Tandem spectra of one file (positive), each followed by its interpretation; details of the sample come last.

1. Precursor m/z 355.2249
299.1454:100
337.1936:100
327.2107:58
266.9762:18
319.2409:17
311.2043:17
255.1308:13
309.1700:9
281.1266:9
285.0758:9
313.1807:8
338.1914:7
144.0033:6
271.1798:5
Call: Best ion formula, uncertain: C23H31O3+. A better scan would help confirm this. Much of the strong signal is not assigned to this ion. Eluted at 17.9 min.

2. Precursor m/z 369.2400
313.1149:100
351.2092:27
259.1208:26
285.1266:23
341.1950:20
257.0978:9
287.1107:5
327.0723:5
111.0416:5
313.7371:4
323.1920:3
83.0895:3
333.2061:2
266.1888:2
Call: Composition C24H33O3+; not identified further. A better scan would help confirm this. Much of the strong signal is not assigned to this ion. Eluted at 19.0 min.

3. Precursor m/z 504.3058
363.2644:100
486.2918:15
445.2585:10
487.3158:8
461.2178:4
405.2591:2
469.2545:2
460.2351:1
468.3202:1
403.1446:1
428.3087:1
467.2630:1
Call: Composition C25H47NO7P+; not identified further. Likely class: Glycerophospholipids. A better scan would help confirm this. (p = 0.98). Eluted at 18.0 min.
Assigned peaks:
  363.2644 = C19H40O4P+

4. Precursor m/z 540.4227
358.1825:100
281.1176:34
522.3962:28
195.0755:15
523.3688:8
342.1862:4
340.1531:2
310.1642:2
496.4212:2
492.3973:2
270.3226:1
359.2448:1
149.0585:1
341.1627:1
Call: Best ion formula, uncertain: C31H58NO6+. A better scan would help confirm this. Eluted at 19.4 min.

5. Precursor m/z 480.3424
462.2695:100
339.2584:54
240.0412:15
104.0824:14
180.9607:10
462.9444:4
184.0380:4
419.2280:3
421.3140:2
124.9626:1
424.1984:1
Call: Composition C24H51NO6P+; not identified further. A better scan would help confirm this. Eluted at 19.1 min.

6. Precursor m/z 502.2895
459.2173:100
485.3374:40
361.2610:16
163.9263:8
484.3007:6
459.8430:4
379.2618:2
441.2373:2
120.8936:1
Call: Best ion formula, uncertain: C23H46NNaO7P+. A better scan would help confirm this. Much of the strong signal is not assigned to this ion. Eluted at 18.2 min.

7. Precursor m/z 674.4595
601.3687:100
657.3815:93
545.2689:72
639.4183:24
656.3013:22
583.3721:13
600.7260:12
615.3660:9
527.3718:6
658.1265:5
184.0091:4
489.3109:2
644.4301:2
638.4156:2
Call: Best ion formula, uncertain: C39H64NO8+. A better scan would help confirm this. Much of the strong signal is not assigned to this ion. Eluted at 19.2 min.

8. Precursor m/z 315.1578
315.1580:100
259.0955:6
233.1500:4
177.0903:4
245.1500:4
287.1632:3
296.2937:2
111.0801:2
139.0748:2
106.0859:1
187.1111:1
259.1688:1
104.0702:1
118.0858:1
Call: Best ion formula, uncertain: C19H23O4+. A better scan would help confirm this. (p = 0.83). Eluted at 17.6 min.
Assigned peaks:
  315.1580 = C19H23O4+ (precursor)
  287.1632 = C18H23O3+ loss of CO
  259.1688 = C17H23O2+ loss of C2O2
  259.0955 = C15H15O4+ loss of C4H8
  187.1111 = C13H15O+
  177.0903 = C11H13O2+
  139.0748 = C8H11O2+
  111.0801 = C7H11O+

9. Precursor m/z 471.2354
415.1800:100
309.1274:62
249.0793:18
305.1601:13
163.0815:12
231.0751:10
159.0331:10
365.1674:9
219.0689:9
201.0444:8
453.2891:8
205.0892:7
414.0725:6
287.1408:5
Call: Composition C27H35O7+; not identified further. A better scan would help confirm this. Much of the strong signal is not assigned to this ion. Eluted at 19.4 min.

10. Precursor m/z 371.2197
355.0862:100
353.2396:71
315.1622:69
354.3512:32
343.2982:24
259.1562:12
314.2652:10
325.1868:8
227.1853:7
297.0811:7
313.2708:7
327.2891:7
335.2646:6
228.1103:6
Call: Best ion formula, uncertain: C23H31O4+. A better scan would help confirm this. Much of the strong signal is not assigned to this ion. Eluted at 17.8 min.

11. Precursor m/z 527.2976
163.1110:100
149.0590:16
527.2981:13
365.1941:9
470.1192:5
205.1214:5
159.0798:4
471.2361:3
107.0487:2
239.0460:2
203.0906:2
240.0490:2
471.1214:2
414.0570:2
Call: C31H43O7+; most likely C31H42O7 as [M+H]+. No structure assigned. (p = 0.85). Eluted at 19.4 min.
Ranked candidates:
  CC(C)(C)c1cc(CCC(=O)OCC2(COC(=O)CCc3ccc(O)c(C(C)(C)C)c3)COC2)ccc1O as [M+H]+ (in silico) (0.17)
  CC(C)(C)c1cc(CCC(=O)OCC(CO)(CO)COC(=O)CCc2ccc(O)c(C(C)(C)C)c2)ccc1O as [M+H-H2O]+ (0.10)
  not listed (0.73)
Assigned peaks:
  527.2981 = C31H43O7+ (precursor)
  365.1941 = C20H29O6+
  205.1214 = C13H17O2+
  163.1110 = C11H15O+
  159.0798 = C11H11O+
  149.0590 = C9H9O2+

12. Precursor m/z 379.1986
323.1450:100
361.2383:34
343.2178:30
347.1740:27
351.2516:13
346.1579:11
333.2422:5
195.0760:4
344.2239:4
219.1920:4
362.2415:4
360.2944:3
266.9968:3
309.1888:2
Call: Best ion formula, uncertain: C20H33ClNaO3+. Another ion of the same compound would help confirm this. Much of the strong signal is not assigned to this ion. Eluted at 19.0 min.

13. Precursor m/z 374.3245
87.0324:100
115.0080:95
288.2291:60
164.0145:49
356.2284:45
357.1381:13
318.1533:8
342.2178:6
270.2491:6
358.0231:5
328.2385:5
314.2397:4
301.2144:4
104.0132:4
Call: Best ion formula, uncertain: C21H44NO4+. Eluted at 17.2 min.

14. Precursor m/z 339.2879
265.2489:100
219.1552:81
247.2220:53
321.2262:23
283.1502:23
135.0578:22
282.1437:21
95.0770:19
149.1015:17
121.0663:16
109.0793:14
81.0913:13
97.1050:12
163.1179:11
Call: Composition C21H39O3+; not identified further. A better scan would help confirm this. Much of the strong signal is not assigned to this ion. Eluted at 18.2 min.

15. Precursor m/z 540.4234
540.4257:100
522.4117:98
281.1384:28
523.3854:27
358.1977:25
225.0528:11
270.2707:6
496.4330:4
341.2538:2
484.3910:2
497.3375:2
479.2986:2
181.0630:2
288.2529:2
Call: Best ion formula, uncertain: C31H58NO6+. (p = 0.77). Eluted at 18.4 min.
Assigned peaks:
  540.4257 = C31H58NO6+ (precursor)
  522.4117 = C31H56NO5+ loss of H2O
  496.4330 = C30H58NO4+ loss of CO2
  281.1384 = C15H21O5+

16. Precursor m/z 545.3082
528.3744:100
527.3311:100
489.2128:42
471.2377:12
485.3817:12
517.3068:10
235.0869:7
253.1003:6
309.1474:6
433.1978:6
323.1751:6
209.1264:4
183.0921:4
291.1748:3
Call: Best ion formula, uncertain: C31H45O8+. Another ion of the same compound would help confirm this. Much of the strong signal is not assigned to this ion. Eluted at 19.4 min.

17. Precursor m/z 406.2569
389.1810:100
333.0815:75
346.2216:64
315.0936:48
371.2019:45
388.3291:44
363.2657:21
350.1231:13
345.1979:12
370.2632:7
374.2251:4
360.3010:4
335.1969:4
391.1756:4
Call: Best ion formula, uncertain: C23H36NO5+. A better scan would help confirm this. Much of the strong signal is not assigned to this ion. Eluted at 17.7 min.

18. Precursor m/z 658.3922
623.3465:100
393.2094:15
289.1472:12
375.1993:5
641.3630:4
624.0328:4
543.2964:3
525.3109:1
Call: Composition C37H56NO9+; not identified further. A better scan would help confirm this. Eluted at 18.6 min.

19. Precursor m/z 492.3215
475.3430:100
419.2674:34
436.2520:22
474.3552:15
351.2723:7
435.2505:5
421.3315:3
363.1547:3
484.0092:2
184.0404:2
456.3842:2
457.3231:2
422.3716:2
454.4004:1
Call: Best ion formula, uncertain: C28H47NO4P+. A better scan would help confirm this. Much of the strong signal is not assigned to this ion. Eluted at 17.5 min.

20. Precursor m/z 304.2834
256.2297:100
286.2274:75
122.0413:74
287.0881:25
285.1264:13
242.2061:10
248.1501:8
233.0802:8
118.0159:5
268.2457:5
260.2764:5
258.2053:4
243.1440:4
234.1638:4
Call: Composition C17H38NO3+; not identified further. A better scan would help confirm this. Much of the strong signal is not assigned to this ion. Eluted at 17.0 min.

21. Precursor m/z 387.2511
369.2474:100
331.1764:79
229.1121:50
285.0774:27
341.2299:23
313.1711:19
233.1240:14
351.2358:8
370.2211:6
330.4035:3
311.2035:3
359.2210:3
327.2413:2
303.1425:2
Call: Best ion formula, uncertain: C24H35O4+. A better scan would help confirm this. Much of the strong signal is not assigned to this ion. Eluted at 18.9 min.

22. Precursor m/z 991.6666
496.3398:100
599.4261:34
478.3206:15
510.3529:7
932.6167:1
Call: Composition C48H101N2O14P2+; not identified further. A better scan would help confirm this. (p = 0.96). Eluted at 17.7 min.
Assigned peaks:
  510.3529 = C25H53NO7P+

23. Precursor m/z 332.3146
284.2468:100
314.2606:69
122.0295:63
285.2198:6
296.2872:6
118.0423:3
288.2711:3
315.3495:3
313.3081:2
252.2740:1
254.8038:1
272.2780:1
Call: Composition C19H42NO3+; not identified further. A better scan would help confirm this. Eluted at 18.4 min.

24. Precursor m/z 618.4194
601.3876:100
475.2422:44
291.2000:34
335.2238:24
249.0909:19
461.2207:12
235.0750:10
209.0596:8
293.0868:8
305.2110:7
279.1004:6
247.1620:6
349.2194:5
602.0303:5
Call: Composition C32H60NO10+; not identified further. A better scan would help confirm this. Eluted at 17.2 min.

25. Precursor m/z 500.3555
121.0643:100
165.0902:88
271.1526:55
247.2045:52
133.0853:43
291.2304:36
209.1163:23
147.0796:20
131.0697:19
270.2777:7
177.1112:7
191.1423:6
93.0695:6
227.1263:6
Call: [M+NH4]+ of C27H46O7; a weak lead is CCCCCCCCCc1ccc(OCCOCCOCCOCCOCCC(=O)OC)cc1 or something close to it. (p = 0.52). Eluted at 17.1 min.
Ranked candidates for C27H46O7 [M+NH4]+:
  CCCCCCCCCc1ccc(OCCOCCOCCOCCOCCC(=O)OC)cc1 (0.41)
  CCCCCCCCCc1ccc(OCCOCCOCCOCCOCCCC(=O)O)cc1 (0.04)
  not listed (0.55)
Assigned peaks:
  291.2304 = C19H31O2+
  271.1526 = C14H23O5+
  270.2777 = C17H36NO+
  247.2045 = C17H27O+
  227.1263 = C12H19O4+
  209.1163 = C12H17O3+
  191.1423 = C13H19O+
  165.0902 = C10H13O2+
  147.0796 = C10H11O+
  131.0697 = C6H11O3+
  121.0643 = C8H9O+
  93.0695 = C7H9+

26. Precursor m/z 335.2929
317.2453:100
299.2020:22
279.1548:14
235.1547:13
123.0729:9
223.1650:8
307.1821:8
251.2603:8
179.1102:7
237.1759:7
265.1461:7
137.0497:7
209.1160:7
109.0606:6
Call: Composition C22H39O2+; not identified further. A better scan would help confirm this. Much of the strong signal is not assigned to this ion. Eluted at 18.9 min.

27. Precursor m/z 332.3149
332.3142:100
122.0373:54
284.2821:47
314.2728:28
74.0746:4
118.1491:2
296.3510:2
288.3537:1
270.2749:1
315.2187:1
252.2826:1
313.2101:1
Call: Best ion formula, uncertain: C19H42NO3+. A better scan would help confirm this. Eluted at 17.3 min.

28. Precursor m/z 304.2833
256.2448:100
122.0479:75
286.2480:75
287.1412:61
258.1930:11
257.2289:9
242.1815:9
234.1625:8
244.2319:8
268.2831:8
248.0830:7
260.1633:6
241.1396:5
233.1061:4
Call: Best ion formula, uncertain: C17H38NO3+. A better scan would help confirm this. Much of the strong signal is not assigned to this ion. Eluted at 18.1 min.

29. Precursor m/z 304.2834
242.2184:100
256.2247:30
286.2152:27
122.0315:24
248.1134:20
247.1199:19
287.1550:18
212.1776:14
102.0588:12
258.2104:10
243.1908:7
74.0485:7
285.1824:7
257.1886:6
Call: Best ion formula, uncertain: C17H38NO3+. Much of the strong signal is not assigned to this ion. Eluted at 19.2 min.

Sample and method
Organism: Homo sapiens
MS platform: LTQ Orbitrap Velos
Preparation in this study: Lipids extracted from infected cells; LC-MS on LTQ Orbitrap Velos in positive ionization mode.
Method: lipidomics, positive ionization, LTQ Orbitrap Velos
Treatment: mock infection
Dose: MOI 5
Strain: 2B4
Material: cells
Time: 60 h post-infection
Study: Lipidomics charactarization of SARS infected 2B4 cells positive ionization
Keywords: proteomics
